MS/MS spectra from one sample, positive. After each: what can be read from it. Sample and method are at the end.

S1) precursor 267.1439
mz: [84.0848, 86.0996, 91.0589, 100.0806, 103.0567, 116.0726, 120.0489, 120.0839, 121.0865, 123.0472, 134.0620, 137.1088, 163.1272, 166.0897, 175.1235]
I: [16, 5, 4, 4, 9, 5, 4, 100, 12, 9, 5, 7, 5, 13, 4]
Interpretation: Small ions: 137.1088 C8H13N2+, 116.0726 C5H10NO2+. Retention time: 0.9 min.

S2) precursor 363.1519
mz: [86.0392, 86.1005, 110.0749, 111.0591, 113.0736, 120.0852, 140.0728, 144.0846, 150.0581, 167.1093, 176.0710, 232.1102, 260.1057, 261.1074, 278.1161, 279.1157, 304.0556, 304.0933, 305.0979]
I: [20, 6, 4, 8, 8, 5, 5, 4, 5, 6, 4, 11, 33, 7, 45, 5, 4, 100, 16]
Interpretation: Candidate ion formulas, none certain: C15H28N2O4PS+ 0.09. Retention time: 2.2 min.

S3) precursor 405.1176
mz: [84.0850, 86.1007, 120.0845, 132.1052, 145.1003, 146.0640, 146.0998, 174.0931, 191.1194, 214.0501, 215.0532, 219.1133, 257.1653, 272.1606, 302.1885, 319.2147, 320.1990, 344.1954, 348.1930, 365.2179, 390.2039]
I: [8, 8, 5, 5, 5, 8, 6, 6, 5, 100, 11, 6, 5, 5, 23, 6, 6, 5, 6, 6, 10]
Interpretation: Ion formula probably C14H26N2NaO6S2+. Another ion of the same compound would help confirm this. Confidence 0.52. Retention time: 3.1 min.
Annotated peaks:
- 120.0845 C5H14NS+
- 146.0640 C6H12NOS+
- 146.0998 C7H16NS+
- 174.0931 C11H12NO+
- 191.1194 C11H15N2O+
- 257.1653 C11H26N2NaOS+

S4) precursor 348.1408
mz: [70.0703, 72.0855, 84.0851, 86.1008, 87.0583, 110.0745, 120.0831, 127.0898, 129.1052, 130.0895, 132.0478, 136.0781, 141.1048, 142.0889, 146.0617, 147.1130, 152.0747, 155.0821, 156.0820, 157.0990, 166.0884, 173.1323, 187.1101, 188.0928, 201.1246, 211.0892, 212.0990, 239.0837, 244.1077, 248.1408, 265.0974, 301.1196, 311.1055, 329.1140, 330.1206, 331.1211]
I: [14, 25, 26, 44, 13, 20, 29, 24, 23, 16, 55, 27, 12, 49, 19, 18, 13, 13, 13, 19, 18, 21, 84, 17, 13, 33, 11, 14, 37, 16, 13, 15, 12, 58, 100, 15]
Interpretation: Small ions: 156.0820 C11H10N+, 147.1130 C6H15N2O2+. Retention time: 3.0 min.

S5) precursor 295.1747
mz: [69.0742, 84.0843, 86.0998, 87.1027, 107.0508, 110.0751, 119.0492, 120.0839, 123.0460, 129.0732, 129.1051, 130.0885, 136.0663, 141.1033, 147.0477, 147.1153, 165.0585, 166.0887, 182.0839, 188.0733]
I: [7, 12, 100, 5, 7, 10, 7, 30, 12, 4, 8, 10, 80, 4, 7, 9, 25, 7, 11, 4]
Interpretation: Small ions: 130.0885 C6H12NO2+, 107.0508 C7H7O+. Retention time: 2.5 min.

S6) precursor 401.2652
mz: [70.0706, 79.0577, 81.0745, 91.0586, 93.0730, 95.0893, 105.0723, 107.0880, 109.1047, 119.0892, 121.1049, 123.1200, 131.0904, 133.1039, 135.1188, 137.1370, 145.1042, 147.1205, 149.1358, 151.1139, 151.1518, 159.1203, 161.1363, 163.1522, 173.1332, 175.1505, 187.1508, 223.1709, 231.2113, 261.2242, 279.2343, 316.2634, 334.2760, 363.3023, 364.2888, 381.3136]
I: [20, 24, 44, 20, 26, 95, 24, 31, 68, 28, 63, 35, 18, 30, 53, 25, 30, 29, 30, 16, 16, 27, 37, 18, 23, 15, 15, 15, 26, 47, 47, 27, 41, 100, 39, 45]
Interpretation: Small ions: 151.1139 C10H15O+, 135.1188 C10H15+. Retention time: 5.0 min.

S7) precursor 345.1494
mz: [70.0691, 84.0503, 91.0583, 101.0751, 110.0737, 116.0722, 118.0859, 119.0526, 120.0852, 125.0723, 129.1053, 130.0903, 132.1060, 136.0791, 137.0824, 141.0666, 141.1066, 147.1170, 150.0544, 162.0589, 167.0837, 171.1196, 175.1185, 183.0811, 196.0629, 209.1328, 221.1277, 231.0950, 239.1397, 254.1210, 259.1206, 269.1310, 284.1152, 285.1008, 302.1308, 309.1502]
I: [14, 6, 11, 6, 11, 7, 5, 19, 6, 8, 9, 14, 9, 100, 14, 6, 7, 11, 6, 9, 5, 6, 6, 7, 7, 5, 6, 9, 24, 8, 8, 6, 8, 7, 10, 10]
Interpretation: Ion formula probably C18H21N2O5+. A better scan would help confirm this. Some main peaks are unassigned, so the spectrum may be mixed. Retention time: 2.4 min.

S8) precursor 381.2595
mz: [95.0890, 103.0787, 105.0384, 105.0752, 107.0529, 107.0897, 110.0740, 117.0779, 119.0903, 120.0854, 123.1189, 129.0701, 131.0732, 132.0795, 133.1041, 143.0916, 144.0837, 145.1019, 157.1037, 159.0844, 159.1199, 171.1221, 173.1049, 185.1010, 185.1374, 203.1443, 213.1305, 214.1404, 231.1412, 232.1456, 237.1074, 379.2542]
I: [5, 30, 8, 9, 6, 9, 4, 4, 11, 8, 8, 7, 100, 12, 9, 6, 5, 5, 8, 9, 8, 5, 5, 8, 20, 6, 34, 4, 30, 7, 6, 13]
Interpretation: Candidate ion formulas, none certain: C21H37N2O2S+ 0.18. Small ions: 123.1189 C9H15+. Retention time: 4.4 min.

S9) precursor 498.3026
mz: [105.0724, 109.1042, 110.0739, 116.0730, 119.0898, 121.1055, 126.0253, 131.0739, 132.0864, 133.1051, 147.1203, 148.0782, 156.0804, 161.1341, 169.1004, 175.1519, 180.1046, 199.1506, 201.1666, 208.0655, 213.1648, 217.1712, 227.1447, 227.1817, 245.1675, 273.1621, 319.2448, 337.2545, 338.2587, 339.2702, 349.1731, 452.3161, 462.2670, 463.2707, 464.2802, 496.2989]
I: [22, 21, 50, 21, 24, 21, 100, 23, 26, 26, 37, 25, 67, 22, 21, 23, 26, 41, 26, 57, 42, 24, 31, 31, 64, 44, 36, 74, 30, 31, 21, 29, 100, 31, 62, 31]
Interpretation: Small ions: 161.1341 C12H17+. Retention time: 4.7 min.

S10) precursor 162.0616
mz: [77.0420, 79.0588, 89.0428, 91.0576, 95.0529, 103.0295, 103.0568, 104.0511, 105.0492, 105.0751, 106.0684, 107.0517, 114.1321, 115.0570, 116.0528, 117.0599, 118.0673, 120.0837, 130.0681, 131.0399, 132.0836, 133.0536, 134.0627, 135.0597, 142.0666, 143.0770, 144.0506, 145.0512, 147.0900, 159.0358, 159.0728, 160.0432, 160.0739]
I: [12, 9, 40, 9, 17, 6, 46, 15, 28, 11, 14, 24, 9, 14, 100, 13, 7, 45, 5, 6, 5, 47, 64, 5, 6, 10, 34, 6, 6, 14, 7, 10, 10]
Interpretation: Ion C6H12NO2S+, likely [M+H]+ of C6H11NO2S; structure open. Retention time: 0.7 min.

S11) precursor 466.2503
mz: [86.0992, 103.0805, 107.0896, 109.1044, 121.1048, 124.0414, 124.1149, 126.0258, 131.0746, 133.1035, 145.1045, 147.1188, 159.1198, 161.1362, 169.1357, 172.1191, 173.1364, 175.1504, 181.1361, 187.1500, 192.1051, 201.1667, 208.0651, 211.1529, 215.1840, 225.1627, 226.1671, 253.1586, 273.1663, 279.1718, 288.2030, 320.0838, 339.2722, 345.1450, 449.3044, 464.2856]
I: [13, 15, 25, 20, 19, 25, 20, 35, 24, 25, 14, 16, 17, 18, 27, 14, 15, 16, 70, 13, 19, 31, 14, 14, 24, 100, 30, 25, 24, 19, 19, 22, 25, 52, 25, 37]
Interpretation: Small ions: 172.1191 C6H14N5O+, 169.1357 C9H17N2O+, 147.1188 C11H15+. Retention time: 4.6 min.

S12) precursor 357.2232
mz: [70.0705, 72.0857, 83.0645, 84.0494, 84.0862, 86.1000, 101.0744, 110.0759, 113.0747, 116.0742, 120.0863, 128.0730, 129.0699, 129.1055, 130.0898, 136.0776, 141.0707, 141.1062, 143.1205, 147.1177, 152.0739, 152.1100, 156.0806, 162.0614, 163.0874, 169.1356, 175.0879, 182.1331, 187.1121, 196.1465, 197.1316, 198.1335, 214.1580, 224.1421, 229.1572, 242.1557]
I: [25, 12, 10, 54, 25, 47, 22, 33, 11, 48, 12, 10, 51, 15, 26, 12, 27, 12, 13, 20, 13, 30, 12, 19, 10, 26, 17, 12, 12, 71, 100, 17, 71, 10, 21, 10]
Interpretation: Small ions: 147.1177 C11H15+, 141.0707 C11H9+. Retention time: 2.8 min.

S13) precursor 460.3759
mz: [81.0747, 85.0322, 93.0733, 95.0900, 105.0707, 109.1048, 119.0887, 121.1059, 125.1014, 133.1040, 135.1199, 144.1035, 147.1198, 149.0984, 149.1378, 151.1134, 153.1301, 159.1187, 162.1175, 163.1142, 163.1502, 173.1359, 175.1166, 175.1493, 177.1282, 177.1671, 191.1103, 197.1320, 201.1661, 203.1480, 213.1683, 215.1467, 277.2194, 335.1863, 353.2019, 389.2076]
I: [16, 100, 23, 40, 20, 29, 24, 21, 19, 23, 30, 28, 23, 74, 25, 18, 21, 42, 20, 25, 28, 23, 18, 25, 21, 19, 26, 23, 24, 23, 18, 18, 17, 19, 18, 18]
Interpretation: Small ions: 163.1502 C12H19+, 159.1187 C12H15+, 105.0707 C8H9+. Retention time: 5.4 min.

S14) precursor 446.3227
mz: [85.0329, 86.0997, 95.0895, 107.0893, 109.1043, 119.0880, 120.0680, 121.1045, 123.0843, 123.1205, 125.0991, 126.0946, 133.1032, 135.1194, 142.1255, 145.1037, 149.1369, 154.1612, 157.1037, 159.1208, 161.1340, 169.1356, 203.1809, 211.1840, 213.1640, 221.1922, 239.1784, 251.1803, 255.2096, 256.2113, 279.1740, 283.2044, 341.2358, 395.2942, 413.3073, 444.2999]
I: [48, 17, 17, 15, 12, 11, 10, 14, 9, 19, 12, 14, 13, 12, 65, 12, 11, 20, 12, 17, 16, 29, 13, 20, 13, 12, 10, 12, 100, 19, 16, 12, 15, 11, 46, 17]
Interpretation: Small ions: 161.1340 C12H17+, 154.1612 C10H20N+. Retention time: 4.9 min.

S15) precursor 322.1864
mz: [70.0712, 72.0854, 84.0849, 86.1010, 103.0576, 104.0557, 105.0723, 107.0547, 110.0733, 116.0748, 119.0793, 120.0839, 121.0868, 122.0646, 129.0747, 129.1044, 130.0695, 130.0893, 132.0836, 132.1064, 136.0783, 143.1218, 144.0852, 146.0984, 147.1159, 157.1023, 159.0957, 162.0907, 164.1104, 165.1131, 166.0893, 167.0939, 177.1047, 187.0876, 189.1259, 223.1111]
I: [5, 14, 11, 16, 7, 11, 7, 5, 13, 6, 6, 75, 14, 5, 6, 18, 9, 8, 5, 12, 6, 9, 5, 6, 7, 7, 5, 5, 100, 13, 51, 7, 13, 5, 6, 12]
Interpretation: Candidate ion formulas, none certain: C18H28NO2S+ 0.12. Small ions: 157.1023 C12H13+, 146.0984 C10H12N+, 129.1044 C6H13N2O+. Retention time: 3.2 min.

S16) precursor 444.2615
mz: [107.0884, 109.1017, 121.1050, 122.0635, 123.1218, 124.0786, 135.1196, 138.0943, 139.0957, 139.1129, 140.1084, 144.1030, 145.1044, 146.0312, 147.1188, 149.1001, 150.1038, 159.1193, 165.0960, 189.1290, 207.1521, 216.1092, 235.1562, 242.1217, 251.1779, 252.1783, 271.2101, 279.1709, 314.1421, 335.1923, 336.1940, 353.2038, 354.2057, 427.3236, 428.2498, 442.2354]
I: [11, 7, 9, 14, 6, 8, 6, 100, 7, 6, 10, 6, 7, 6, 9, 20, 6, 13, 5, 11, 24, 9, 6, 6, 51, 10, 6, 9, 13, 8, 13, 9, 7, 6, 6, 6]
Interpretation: Small ions: 147.1188 C11H15+. Retention time: 5.2 min.

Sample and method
Organism: Mus musculus
Mass spectrometer: impact
Preparation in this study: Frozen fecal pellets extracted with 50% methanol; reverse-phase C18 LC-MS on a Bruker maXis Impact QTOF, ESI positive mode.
Sample metadata: treatment: uninfected control; method: LC-MS C18 positive ESI, maXis Impact; infection phase: post; time: day 14 post-infection; latitude and longitude as deposited: 32.84 N, 117.26 W; material: feces; extract: 50% methanol; health: healthy
Repository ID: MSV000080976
